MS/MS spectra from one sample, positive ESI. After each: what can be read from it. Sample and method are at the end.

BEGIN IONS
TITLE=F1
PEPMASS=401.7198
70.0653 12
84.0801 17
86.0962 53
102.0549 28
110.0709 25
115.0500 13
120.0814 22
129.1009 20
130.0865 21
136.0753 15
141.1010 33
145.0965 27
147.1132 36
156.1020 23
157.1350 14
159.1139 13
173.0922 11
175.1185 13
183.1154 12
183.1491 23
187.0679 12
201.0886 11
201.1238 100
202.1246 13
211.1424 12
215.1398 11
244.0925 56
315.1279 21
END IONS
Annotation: Small ions: 173.0922 C7H13N2O3+, 156.1020 C8H14NO2+, 145.0965 C6H13N2O2+, 136.0753 C8H10NO+, 130.0865 C6H12NO2+, 115.0500 C4H7N2O2+, 110.0709 C5H8N3+, 102.0549 C4H8NO2+, 86.0962 C5H12N+, 84.0801 C5H10N+, 70.0653 C4H8N+. Possible markers: 110.0709 (histidine immonium), 86.0962 (leucine or isoleucine immonium), 84.0801 (lysine or pipecolate immonium). Observed at 160 s.

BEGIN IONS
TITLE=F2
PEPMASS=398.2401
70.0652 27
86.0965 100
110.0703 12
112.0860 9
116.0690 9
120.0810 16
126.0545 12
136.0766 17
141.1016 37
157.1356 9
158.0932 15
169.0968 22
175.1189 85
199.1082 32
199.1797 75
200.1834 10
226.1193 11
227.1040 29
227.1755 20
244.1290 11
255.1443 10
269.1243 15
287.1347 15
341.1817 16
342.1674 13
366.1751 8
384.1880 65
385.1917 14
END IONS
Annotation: Small ions: 169.0968 C8H13N2O2+, 141.1016 C7H13N2O+, 126.0545 C6H8NO2+, 86.0965 C5H12N+, 70.0652 C4H8N+. Possible markers: 86.0965 (leucine or isoleucine immonium), 70.0652 (proline immonium). Formula candidates: C18H32N5O5+ (score 0.12, explains 68%). Observed at 163 s.

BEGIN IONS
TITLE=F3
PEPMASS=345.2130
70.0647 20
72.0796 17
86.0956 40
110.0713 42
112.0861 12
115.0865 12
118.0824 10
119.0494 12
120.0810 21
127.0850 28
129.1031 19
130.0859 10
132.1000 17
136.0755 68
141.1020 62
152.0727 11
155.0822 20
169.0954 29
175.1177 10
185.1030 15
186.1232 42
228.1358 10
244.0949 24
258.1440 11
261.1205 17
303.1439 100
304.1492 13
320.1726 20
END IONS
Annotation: Ion formula probably C15H29N4O5+. Observed at 137 s.
Peak formulas, by exact mass: 258.1440 C11H20N3O4+ loss of C4H9NO; 186.1232 C8H16N3O2+; 185.1030 C7H13N4O2+; 175.1177 C6H15N4O2+; 141.1020 C7H13N2O+; 136.0755 C8H10NO+; 130.0859 C6H12NO2+; 119.0494 C8H7O+; 115.0865 C5H11N2O+; 112.0861 C5H10N3+; 110.0713 C5H8N3+; 86.0956 C5H12N+; 70.0647 C4H8N+

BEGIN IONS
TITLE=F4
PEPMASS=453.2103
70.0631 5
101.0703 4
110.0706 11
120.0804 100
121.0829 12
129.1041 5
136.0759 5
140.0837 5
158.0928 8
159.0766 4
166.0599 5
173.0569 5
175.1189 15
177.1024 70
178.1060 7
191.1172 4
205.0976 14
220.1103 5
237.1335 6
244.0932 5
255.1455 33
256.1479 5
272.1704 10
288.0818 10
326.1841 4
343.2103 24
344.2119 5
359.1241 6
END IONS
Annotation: Small ions: 136.0759 C8H10NO+, 110.0706 C5H8N3+. Observed at 145 s.

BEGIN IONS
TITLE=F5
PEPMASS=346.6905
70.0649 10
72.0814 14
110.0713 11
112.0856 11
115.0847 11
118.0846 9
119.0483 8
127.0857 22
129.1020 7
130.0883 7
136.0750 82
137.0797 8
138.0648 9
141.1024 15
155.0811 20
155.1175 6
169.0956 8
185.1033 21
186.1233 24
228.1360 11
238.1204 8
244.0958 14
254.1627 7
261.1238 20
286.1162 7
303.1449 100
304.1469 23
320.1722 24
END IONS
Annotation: Small ions: 141.1024 C7H13N2O+, 110.0713 C5H8N3+, 70.0649 C4H8N+. Observed at 135 s.

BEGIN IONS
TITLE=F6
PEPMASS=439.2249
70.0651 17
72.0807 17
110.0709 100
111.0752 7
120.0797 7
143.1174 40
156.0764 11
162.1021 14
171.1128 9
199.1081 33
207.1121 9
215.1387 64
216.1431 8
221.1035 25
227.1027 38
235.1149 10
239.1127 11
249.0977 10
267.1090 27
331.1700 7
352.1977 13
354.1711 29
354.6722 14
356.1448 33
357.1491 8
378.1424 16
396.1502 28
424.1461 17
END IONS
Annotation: Small ions: 171.1128 C8H15N2O2+, 162.1021 C9H12N3+, 156.0764 C6H10N3O2+, 143.1174 C7H15N2O+, 110.0709 C5H8N3+, 72.0807 C4H10N+, 70.0651 C4H8N+. Possible markers: 110.0709 (histidine immonium), 70.0651 (proline immonium). Observed at 138 s.

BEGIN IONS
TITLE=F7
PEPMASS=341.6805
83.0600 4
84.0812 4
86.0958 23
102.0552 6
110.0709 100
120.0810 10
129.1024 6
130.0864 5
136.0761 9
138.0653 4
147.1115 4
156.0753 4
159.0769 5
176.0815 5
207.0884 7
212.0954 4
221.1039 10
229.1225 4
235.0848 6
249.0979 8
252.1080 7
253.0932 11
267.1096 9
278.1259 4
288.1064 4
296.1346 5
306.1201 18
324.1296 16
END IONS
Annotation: Small ions: 110.0709 C5H8N3+, 102.0552 C4H8NO2+, 86.0958 C5H12N+. Possible markers: 110.0709 (histidine immonium), 86.0958 (leucine or isoleucine immonium). Observed at 143 s.

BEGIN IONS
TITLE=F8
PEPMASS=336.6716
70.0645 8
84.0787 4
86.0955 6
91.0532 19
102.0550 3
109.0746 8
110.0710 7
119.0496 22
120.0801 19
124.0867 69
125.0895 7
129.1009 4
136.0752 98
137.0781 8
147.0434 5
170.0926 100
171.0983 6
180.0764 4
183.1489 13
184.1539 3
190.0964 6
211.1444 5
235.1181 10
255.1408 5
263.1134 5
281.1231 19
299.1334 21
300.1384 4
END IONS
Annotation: Small ions: 136.0752 C8H10NO+, 124.0867 C6H10N3+, 110.0710 C5H8N3+, 70.0645 C4H8N+. Possible markers: 136.0752 (tyrosine immonium). Observed at 135 s.

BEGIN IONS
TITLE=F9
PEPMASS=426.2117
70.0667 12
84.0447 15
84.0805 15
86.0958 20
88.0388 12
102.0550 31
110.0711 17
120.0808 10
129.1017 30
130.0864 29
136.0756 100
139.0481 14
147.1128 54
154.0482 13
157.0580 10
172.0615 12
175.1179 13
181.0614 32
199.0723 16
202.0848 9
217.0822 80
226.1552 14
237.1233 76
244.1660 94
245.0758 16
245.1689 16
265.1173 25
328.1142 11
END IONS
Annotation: Small ions: 172.0615 C8H6N5+, 136.0756 C8H10NO+, 130.0864 C6H12NO2+, 110.0711 C5H8N3+, 102.0550 C4H8NO2+, 88.0388 C3H6NO2+, 86.0958 C5H12N+, 84.0805 C5H10N+, 84.0447 C4H6NO+. Possible markers: 136.0756 (tyrosine immonium), 110.0711 (histidine immonium), 86.0958 (leucine or isoleucine immonium). Observed at 149 s.

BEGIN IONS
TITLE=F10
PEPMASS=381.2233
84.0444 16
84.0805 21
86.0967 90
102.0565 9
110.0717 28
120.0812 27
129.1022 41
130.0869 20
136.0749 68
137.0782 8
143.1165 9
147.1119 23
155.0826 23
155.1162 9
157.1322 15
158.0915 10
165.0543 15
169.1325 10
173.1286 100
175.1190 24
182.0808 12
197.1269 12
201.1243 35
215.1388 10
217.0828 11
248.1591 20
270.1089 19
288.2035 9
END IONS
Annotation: Small ions: 173.1286 C8H17N2O2+, 158.0915 C6H12N3O2+, 86.0967 C5H12N+, 84.0805 C5H10N+, 84.0444 C4H6NO+. Possible markers: 86.0967 (leucine or isoleucine immonium), 84.0805 (lysine or pipecolate immonium), 84.0444 (glutamate or glutamine fragment). Observed at 155 s.

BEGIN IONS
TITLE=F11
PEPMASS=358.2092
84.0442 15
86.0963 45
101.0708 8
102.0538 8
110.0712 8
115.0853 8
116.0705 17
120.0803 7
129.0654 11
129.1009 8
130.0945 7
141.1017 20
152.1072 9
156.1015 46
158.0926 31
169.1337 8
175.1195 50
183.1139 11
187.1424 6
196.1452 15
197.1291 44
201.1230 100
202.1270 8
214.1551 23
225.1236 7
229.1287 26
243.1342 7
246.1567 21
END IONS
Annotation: Ion formula probably C15H28N5O5+. This spectrum alone may not be enough to confirm it. Observed at 163 s.
Peak formulas, by exact mass: 243.1342 C11H19N2O4+; 229.1287 C9H17N4O3+; 225.1236 C11H17N2O3+; 214.1551 C10H20N3O2+; 201.1230 C9H17N2O3+; 175.1195 C6H15N4O2+; 169.1337 C9H17N2O+; 158.0926 C6H12N3O2+; 156.1015 C8H14NO2+; 152.1072 C9H14NO+; 141.1017 C7H13N2O+; 129.0654 C5H9N2O2+; 116.0705 C5H10NO2+; 110.0712 C5H8N3+; 101.0708 C4H9N2O+; 86.0963 C5H12N+; 84.0442 C4H6NO+

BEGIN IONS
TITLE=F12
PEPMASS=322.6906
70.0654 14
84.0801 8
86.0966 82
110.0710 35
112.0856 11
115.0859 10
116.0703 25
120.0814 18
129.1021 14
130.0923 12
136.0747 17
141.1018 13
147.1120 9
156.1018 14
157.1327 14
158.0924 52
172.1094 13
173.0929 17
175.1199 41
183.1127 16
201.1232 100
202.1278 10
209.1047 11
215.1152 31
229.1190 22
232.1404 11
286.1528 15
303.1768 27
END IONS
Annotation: Small ions: 116.0703 C5H10NO2+, 115.0859 C5H11N2O+, 110.0710 C5H8N3+, 86.0966 C5H12N+, 84.0801 C5H10N+, 70.0654 C4H8N+. Possible markers: 110.0710 (histidine immonium), 86.0966 (leucine or isoleucine immonium). Observed at 159 s.

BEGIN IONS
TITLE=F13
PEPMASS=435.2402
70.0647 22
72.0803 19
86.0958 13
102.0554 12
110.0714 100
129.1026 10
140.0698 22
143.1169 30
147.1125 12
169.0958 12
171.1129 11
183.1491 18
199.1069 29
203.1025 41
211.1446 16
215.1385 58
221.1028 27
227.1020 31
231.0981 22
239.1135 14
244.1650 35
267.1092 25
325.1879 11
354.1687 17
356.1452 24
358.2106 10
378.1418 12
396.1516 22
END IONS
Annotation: Small ions: 171.1129 C8H15N2O2+, 110.0714 C5H8N3+, 102.0554 C4H8NO2+, 86.0958 C5H12N+, 72.0803 C4H10N+, 70.0647 C4H8N+. Possible markers: 110.0714 (histidine immonium), 70.0647 (proline immonium). Observed at 140 s.

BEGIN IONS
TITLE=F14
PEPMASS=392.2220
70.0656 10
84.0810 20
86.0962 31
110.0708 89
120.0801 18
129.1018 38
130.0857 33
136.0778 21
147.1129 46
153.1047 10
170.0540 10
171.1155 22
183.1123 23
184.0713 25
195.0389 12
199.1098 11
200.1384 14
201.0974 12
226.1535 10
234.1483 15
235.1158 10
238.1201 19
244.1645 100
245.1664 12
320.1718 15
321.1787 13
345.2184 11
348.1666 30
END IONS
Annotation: Small ions: 130.0857 C6H12NO2+, 110.0708 C5H8N3+, 86.0962 C5H12N+, 84.0810 C5H10N+, 70.0656 C4H8N+. Possible markers: 110.0708 (histidine immonium), 84.0810 (lysine or pipecolate immonium). Formula candidates: C17H34N3O5S+ (score 0.17, explains 67%). Observed at 142 s.

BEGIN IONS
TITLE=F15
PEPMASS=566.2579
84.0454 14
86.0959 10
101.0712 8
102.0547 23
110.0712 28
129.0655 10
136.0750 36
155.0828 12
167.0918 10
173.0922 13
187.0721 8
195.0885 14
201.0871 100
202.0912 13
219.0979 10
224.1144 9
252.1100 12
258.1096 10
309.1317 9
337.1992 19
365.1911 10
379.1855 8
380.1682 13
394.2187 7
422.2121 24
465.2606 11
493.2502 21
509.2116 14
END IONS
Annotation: Ion formula probably C24H36N7O9+. Observed at 149 s.
Peak formulas, by exact mass: 509.2116 C22H31N5O9+•; 493.2502 C23H35N5O7+•; 379.1855 C19H27N2O6+; 258.1096 C11H12N7O+; 252.1100 C12H16N2O4+•; 224.1144 C9H14N5O2+; 195.0885 C10H13NO3+•; 187.0721 C8H7N6+; 173.0922 C7H13N2O3+; 136.0750 C8H10NO+; 129.0655 C5H9N2O2+; 110.0712 C5H8N3+; 102.0547 C4H8NO2+; 101.0712 C4H9N2O+; 86.0959 C5H12N+

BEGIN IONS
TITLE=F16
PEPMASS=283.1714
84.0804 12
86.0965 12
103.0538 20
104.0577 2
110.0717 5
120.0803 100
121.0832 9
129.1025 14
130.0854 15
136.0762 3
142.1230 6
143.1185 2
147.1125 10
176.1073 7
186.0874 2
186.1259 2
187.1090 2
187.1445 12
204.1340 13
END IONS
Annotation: Unassigned. Observed at 162 s.

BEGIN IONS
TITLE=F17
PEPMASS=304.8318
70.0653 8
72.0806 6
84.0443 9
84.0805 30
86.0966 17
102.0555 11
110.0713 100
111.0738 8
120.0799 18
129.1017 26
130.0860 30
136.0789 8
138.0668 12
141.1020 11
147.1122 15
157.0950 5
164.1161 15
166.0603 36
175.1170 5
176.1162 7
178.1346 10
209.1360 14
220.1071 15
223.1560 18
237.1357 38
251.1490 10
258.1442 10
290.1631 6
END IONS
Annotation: Small ions: 86.0966 C5H12N+, 84.0805 C5H10N+, 84.0443 C4H6NO+, 72.0806 C4H10N+, 70.0653 C4H8N+. Possible markers: 86.0966 (leucine or isoleucine immonium), 84.0805 (lysine or pipecolate immonium). Observed at 143 s.

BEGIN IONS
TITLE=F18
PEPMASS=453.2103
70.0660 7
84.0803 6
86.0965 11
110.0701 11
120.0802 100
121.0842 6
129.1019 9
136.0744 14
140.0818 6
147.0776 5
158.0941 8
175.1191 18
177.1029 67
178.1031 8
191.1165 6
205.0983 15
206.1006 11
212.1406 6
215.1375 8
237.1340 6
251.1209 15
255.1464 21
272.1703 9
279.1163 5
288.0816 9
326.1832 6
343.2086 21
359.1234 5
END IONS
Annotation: Small ions: 140.0818 C6H10N3O+, 86.0965 C5H12N+, 84.0803 C5H10N+. Observed at 148 s.

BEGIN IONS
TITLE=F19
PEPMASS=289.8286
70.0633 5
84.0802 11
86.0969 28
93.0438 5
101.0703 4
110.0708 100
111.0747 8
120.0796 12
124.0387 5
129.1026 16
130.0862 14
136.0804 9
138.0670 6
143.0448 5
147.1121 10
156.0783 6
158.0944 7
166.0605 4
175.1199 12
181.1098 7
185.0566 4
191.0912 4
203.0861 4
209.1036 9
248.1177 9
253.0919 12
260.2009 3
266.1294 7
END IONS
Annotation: Small ions: 86.0969 C5H12N+, 84.0802 C5H10N+. Possible markers: 86.0969 (leucine or isoleucine immonium). Observed at 138 s.

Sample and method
Organism: Mus musculus
Acquired on: impact
Method: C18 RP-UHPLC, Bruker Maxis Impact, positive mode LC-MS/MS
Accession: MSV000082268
